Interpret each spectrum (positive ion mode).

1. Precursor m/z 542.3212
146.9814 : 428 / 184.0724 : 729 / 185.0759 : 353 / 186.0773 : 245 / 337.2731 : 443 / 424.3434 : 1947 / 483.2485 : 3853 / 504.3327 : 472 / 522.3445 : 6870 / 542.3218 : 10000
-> Ion formula C26H50NNaO7P+; adduct and structure open. Observed at 1.3 min.

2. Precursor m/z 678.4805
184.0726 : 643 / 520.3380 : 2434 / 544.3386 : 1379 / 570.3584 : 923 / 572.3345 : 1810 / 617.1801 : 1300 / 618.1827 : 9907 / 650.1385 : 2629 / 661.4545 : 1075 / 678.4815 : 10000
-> Tentative composition C35H68NO11+. The call may need more than this one scan. Much of the strong signal is not assigned to this ion. Observed at 1.4 min.

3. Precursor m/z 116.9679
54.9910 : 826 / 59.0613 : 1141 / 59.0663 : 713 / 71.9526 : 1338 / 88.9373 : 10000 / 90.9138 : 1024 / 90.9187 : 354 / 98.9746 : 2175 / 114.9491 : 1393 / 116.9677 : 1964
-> Likely inorganic or metal-containing ion. Estimated probability 0.80. Observed at 1.9 min.

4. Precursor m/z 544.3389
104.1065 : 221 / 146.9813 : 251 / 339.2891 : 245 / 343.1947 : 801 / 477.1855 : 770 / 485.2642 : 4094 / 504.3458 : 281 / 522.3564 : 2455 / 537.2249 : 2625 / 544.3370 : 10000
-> C26H52NNaO7P+; most likely C26H52NO7P as [M+Na]+. No structure assigned. Observed at 1.9 min.

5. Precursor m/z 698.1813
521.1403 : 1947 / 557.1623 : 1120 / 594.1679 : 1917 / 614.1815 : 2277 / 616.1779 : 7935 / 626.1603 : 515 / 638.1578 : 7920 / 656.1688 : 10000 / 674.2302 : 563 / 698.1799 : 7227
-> Losses from the precursor: C2H2O to 656.1688, C2H4O2 to 638.1578, C2H8NO4P to 557.1623. Formula: undetermined. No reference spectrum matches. Observed at 0.7 min.

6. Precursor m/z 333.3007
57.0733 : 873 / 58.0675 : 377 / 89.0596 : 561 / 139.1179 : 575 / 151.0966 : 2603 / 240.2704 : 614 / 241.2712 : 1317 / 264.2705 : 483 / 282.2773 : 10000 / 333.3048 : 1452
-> Tentative composition C19H41O4+. The call may need more than this one scan. Observed at 1.9 min.

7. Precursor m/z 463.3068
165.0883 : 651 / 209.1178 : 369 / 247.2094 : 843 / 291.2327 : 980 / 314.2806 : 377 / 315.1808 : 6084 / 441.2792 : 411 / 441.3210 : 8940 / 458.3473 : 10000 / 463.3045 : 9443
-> Tentative composition C25H44NaO6+. This ion alone may not settle the call. Much of the strong signal is not assigned to this ion. Observed at 1.5 min.

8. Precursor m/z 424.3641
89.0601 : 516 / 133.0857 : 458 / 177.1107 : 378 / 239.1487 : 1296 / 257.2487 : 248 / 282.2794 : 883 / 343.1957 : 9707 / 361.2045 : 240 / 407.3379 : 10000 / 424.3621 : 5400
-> Tentatively Laureth-5, CCCCCCCCCCCCOCCOCCOCCOCCOCCO or a related isomer (C22H46O6, [M+NH4]+). Class: Organooxygen compounds. Estimated probability 0.56. Observed at 1.8 min.
Fragment ions: m/z 424.3621 precursor | m/z 407.3379 C22H47O6+ (NH3 lost) | m/z 239.1487 C10H23O6+
Chance of each structure for C22H46O6 [M+NH4]+: Laureth-5, CCCCCCCCCCCCOCCOCCOCCOCCOCCO, p=56% | CCCCCCCC(C)CCCOCCOCCOCCOCCOCCO, p=6% | CCCCCCC(C)CCCCOCCOCCOCCOCCOCCO, p=4% | not listed, p=34%

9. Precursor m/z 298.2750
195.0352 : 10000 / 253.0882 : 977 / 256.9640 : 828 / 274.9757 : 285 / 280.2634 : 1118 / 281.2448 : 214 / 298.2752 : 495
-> Ion formula C18H36NO2+; adduct and structure open. Much of the strong signal is not assigned to this ion. Observed at 1.4 min.

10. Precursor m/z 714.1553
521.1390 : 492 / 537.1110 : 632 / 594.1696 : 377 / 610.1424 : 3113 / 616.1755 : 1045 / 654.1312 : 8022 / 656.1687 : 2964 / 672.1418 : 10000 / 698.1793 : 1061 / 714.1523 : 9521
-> Losses from the precursor: C2H2O to 672.1418, C2H4O2 to 654.1312, H3PO4 to 616.1755. Formula: undetermined. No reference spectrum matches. Observed at 0.7 min.

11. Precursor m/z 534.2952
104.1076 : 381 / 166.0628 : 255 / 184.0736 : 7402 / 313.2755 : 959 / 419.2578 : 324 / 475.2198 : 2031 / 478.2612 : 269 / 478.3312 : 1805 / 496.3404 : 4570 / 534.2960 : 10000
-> Losses from the precursor: C3H9N to 475.2198. Small ions: 104.1076 C5H14NO+. Formula: undetermined. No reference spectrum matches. Observed at 1.6 min.

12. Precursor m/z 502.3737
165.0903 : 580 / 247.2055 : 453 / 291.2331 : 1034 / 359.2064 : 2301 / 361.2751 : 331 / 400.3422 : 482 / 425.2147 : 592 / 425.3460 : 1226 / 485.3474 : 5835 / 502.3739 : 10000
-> Losses from the precursor: NH3 to 485.3474. Formula: undetermined. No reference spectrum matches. Observed at 1.5 min.

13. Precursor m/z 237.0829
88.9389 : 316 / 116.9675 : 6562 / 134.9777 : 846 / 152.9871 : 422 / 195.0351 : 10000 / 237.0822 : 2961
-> Reads as calcium adduct ion (CaC8H21O3S+). Estimated probability 0.93. Observed at 1.9 min.

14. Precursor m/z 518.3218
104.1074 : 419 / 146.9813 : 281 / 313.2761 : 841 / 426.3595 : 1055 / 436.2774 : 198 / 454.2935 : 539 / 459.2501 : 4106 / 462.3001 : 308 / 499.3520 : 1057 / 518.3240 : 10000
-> Likely the lipid LPC 16:0 (C24H50NO7P, [M+Na]+). Estimated probability 0.75. Observed at 1.7 min.
Fragment ions: m/z 518.3240 precursor | m/z 462.3001 C23H45NO6P+ (CH5NaO lost) | m/z 459.2501 C21H41NaO7P+ (C3H9N lost) | m/z 454.2935 C21H45NO7P+ (C3H5Na lost) | m/z 146.9813 C2H5NaO4P+ | m/z 104.1074 C5H14NO+

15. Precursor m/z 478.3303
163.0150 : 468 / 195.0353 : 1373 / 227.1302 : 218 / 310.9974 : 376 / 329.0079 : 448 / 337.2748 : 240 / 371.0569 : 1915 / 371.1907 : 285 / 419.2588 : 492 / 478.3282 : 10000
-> Tentative composition C24H49NO6P+. Observed at 1.6 min.

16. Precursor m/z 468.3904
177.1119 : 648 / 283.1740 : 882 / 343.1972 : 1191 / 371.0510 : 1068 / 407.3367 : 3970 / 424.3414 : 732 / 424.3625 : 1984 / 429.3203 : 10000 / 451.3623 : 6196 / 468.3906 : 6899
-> Tentative composition C24H54NO7+. Observed at 1.8 min.

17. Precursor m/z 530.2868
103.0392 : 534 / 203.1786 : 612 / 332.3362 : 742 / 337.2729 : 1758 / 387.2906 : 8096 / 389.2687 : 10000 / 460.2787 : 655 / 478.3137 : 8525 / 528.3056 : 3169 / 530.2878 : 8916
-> Losses from the precursor: C2H8NO4P to 389.2687. Small ions: 103.0392 C4H7O3+. Formula: undetermined. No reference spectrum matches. Observed at 1.4 min.

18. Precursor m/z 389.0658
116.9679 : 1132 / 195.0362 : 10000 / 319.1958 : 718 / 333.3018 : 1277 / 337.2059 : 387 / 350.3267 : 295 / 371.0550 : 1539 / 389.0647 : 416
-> Possibly a dimer of the ion at 195.0362. Losses from the precursor: H2O to 371.0550. Formula: undetermined. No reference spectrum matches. Observed at 1.9 min.

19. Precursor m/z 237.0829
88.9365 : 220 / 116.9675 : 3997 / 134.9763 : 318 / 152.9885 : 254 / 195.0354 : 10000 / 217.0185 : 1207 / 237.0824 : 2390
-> Reads as calcium adduct ion (CaC8H21O3S+). Estimated probability 0.93. Observed at 1.4 min.

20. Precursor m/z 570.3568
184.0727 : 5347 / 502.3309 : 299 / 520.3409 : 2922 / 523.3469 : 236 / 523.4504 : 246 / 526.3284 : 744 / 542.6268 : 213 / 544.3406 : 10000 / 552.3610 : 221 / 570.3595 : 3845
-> Tentative composition C30H53NO7P+. Class: Glycerophospholipids. Estimated probability 0.74. Observed at 1.4 min.
Fragment ions: m/z 570.3595 precursor | m/z 544.3406 C28H51NO7P+ (C2H2 lost) | m/z 526.3284 C28H49NO6P+ (C2H4O lost) | m/z 520.3409 C26H51NO7P+ (C4H2 lost) | m/z 184.0727 C5H15NO4P+

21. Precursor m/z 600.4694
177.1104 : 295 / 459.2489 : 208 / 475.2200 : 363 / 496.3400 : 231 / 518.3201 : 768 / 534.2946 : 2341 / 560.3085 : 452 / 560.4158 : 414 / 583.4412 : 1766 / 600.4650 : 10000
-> Tentative composition C30H66NO10+. Observed at 1.6 min.

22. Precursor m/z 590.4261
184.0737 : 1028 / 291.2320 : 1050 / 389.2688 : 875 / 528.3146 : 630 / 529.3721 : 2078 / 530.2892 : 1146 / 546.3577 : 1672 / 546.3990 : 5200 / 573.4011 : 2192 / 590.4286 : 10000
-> Tentative composition C31H60NO9+. Estimated probability 0.78. Observed at 1.4 min.
Fragment ions: m/z 590.4286 precursor | m/z 573.4011 C31H57O9+ (NH3 lost) | m/z 546.3990 C29H56NO8+ (C2H4O lost) | m/z 529.3721 C29H53O8+ (C2H7NO lost) | m/z 291.2320 C19H31O2+ | m/z 184.0737 C9H12O4+•

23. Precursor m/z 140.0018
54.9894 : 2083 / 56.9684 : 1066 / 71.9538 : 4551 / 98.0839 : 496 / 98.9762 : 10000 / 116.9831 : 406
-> Likely inorganic or metal-containing ion. Estimated probability 0.80. Observed at 0.7 min.

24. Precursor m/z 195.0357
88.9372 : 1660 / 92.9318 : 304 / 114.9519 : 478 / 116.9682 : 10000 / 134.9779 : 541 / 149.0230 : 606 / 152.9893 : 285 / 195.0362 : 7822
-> Likely inorganic or metal-containing ion. Estimated probability 0.80. Observed at 1.2 min.

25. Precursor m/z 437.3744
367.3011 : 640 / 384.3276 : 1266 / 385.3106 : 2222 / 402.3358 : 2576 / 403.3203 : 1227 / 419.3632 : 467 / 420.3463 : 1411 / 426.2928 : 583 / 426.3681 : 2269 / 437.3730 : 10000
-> Losses from the precursor: NH3 to 420.3463, H2O to 419.3632, H2O + NH3 to 402.3358. Formula: undetermined. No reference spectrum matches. Observed at 0.9 min.

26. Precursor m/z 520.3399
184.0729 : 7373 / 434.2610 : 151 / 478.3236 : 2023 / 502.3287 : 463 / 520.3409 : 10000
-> C26H51NO7P+; most likely C26H50NO7P as [M+H]+. No structure assigned. Class: Glycerophospholipids. Estimated probability 0.82. Observed at 1.2 min.
Fragment ions: m/z 520.3409 precursor | m/z 502.3287 C26H49NO6P+ (H2O lost) | m/z 184.0729 C5H15NO4P+

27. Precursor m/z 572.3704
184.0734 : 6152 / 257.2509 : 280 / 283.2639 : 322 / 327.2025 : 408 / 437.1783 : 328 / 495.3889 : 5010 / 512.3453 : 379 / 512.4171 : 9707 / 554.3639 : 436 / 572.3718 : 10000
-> Tentative composition C30H55NO7P+. Observed at 1.7 min.

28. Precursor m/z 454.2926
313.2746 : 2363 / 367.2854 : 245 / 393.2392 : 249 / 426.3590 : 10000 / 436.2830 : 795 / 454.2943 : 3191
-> Ion formula C21H45NO7P+; adduct and structure open. Much of the strong signal is not assigned to this ion. Observed at 1.7 min.

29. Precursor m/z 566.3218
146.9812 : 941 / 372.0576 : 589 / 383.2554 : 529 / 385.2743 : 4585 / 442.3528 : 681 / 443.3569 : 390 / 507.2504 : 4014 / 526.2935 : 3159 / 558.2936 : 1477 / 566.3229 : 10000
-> C28H50NNaO7P+; most likely C28H50NO7P as [M+Na]+. No structure assigned. Estimated probability 0.91. Observed at 1.3 min.
Fragment ions: m/z 566.3229 precursor | m/z 507.2504 C25H41NaO7P+ (C3H9N lost) | m/z 385.2743 C25H37O3+ | m/z 146.9812 C2H5NaO4P+

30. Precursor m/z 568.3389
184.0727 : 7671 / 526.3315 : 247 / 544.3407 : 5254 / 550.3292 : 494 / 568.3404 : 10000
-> Tentatively the lipid LPC 22:6 (C30H50NO7P, [M+H]+). Estimated probability 0.52. Observed at 1.2 min.
Fragment ions: m/z 568.3404 precursor | m/z 550.3292 C30H49NO6P+ (H2O lost) | m/z 184.0727 C5H15NO4P+

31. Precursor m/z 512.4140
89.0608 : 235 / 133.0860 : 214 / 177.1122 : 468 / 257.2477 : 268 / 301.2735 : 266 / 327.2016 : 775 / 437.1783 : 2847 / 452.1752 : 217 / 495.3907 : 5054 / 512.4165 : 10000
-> C26H58NO8+; most likely C26H54O8 as [M+NH4]+. No structure assigned. Class: Organooxygen compounds. Estimated probability 0.83. Observed at 1.7 min.
Fragment ions: m/z 512.4165 precursor | m/z 495.3907 C26H55O8+ (NH3 lost) | m/z 327.2016 C14H31O8+ | m/z 257.2477 C16H33O2+ | m/z 177.1122 C8H17O4+ | m/z 133.0860 C6H13O3+ | m/z 89.0608 C4H9O2+
Chance of each structure for C26H54O8 [M+NH4]+: Dodecylheptaglycol, CCCCCCCCCCCCOCCOCCOCCOCCOCCOCCOCCO, p=47% | not listed, p=53%

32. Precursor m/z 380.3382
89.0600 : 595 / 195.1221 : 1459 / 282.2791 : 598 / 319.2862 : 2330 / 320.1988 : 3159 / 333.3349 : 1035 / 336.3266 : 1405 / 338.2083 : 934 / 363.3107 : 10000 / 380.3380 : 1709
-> Likely 3,6,9,12-Tetraoxatetracosan-1-ol, CCCCCCCCCCCCOCCOCCOCCOCCO or a close isomer (C20H42O5, [M+NH4]+). Estimated probability 0.72. Observed at 1.9 min.
Fragment ions: m/z 380.3380 precursor | m/z 363.3107 C20H43O5+ (NH3 lost) | m/z 319.2862 C18H39O4+ (C2H7NO lost) | m/z 282.2791 C18H36NO+ (C2H10O4 lost) | m/z 195.1221 C8H19O5+
Chance of each structure for C20H42O5 [M+NH4]+: 3,6,9,12-Tetraoxatetracosan-1-ol, CCCCCCCCCCCCOCCOCCOCCOCCO, p=72% | 2-[2-[2-[2-(3-methylundecoxy)ethoxy]ethoxy]ethoxy]ethanol, CCCCCCCCC(C)CCOCCOCCOCCOCCO, p=4% | not listed, p=24%

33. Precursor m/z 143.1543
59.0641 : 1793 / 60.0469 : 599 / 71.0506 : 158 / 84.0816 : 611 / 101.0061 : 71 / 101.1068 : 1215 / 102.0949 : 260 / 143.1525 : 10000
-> Losses from the precursor: C3H6 to 101.1068, C3H9N to 84.0816. Small ions: 101.1068 C5H13N2+, 84.0816 C5H10N+. Formula: undetermined. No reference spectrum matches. Observed at 1.4 min.

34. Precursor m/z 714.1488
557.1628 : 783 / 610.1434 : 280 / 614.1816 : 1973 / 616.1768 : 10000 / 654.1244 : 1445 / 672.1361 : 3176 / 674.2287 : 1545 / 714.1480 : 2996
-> Losses from the precursor: C2H2O to 672.1361, C2H4O2 to 654.1244. Formula: undetermined. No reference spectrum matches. Observed at 1.2 min.

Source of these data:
Species: Rattus norvegicus
Preparation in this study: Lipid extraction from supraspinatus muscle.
This injection: setting: left shoulder; material: supraspinatus muscle; health: rotator cuff tear; time: 30 days after surgery
Study: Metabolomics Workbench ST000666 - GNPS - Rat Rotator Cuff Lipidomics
